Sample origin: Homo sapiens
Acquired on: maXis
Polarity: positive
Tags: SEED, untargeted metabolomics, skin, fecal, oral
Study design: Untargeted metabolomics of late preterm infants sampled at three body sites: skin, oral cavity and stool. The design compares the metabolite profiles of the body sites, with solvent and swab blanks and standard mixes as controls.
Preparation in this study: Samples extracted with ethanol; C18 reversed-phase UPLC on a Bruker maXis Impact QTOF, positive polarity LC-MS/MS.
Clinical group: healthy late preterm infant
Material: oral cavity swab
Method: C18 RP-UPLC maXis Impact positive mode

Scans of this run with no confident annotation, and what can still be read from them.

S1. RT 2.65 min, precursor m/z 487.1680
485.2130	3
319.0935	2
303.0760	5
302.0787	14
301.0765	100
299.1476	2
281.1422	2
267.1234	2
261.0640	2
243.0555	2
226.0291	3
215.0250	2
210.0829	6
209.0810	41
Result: Formula candidates: C19H27N4O11+ 0.09.

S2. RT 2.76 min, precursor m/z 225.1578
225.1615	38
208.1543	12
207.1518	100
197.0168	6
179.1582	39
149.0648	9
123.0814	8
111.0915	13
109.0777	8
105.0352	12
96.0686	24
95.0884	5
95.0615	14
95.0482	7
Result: C12H21N2O2+; most likely C12H20N2O2 as [M+H]+. No structure assigned. Some main peaks are unassigned, so the spectrum may be mixed.

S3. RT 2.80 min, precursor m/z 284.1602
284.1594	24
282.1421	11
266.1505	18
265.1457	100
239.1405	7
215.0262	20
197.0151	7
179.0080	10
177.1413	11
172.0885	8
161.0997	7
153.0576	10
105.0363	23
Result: Formula candidates: C11H27NO5P+ 0.33.
